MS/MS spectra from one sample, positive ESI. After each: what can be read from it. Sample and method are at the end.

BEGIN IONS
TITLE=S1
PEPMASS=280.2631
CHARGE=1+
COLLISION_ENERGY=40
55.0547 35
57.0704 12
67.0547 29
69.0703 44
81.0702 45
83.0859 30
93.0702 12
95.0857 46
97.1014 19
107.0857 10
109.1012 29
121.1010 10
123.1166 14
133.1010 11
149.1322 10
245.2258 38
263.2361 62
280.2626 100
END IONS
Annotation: Mass differences fit NH3 to 263.2361, H2O + NH3 to 245.2258. Composition C18H34NO+; not identified further. May be an in-source fragment. (p = 1.00). Retention time: 405 s.

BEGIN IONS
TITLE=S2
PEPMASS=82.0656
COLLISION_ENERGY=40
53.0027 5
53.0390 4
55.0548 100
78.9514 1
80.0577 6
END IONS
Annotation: Mass differences fit HCN to 55.0548. Best ion formula, uncertain: C5H8N+. (p = 0.64). Retention time: 405 s.

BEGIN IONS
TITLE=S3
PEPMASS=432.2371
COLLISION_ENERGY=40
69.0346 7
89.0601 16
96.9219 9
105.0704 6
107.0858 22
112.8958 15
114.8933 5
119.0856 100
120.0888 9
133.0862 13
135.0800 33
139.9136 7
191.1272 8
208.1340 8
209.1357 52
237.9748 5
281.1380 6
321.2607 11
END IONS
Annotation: Fragment formulas: 191.1272 C9H19O4+, 135.0800 C9H11O+, 119.0856 C9H11+, 107.0858 C8H11+. Best ion formula, uncertain: C24H34NO6+. (p = 0.73). Retention time: 406 s.

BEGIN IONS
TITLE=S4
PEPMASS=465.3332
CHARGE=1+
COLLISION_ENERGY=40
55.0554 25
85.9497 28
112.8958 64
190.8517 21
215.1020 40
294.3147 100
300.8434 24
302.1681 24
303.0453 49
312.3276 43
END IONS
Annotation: Composition C26H50KO4+; not identified further. Another ion of the same compound would help confirm this. Retention time: 405 s.

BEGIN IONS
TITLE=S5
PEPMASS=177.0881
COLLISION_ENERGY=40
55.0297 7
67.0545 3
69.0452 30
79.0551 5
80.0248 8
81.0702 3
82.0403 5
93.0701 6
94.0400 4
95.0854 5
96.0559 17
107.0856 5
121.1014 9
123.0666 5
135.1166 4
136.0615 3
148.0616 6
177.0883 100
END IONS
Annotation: Fragments: 148.0616 C6H6N5+, 123.0666 C5H7N4+, 96.0559 C4H6N3+, 80.0248 C3H2N3+, 69.0452 C3H5N2+, 55.0297 C2H3N2+. C7H9N6+; most likely C7H8N6 as [M+H]+. No structure assigned. (p = 0.79). Retention time: 406 s.

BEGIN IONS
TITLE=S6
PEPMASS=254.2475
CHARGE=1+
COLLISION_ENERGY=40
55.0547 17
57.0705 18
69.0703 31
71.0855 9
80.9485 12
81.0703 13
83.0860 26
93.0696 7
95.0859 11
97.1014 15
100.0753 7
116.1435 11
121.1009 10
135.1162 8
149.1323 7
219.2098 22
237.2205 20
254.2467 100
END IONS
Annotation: Mass differences fit NH3 to 237.2205. C16H32NO+; most likely C16H31NO as [M+H]+. No structure assigned. (p = 0.74). Retention time: 405 s.

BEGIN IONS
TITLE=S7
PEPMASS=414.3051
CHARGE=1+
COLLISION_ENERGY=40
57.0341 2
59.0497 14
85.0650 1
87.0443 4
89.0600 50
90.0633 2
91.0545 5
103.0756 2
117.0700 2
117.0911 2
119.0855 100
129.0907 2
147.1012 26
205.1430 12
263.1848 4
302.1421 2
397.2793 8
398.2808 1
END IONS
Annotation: C19H44NO8+; most likely C19H40O8 as [M+NH4]+. No structure assigned. (p = 0.77). Retention time: 405 s.

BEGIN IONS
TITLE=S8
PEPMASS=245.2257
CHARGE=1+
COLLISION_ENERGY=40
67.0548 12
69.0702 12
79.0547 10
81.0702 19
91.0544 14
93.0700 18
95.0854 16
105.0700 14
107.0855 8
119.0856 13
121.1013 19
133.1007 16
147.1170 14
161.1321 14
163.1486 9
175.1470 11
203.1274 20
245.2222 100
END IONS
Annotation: Composition C18H29+; not identified further. (p = 0.99) The spectrum may be mixed. Retention time: 405 s.
Structure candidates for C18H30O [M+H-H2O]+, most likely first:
octadeca-7,9,12,15-tetraen-6-ol, CCC=CCC=CCC=CC=CC(O)CCCCC: 0.18
octadeca-3,5,9,12-tetraen-7-ol, CCC=CC=CC(O)CC=CCC=CCCCCC: 0.05
octadeca-4,6,9,12-tetraen-3-ol, CCCCCC=CCC=CCC=CC=CC(O)CC: 0.04
not listed: 0.73

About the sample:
Organism: Homo sapiens
Mass spectrometer: Thermo Q Exactive HF-X Orbitrap
Material: gastric cancer cells
Strain: SNU-668 Erastin-resistant
Method: positive ion mode
Genotype: ESRP1 knockdown (shRNA)
This injection: sample source: siESRP1_2; chromatography: Reversed phase; ACQUITY UPLC HSS T3 (100 x 2.1 mm, 1.8 µm)
Title: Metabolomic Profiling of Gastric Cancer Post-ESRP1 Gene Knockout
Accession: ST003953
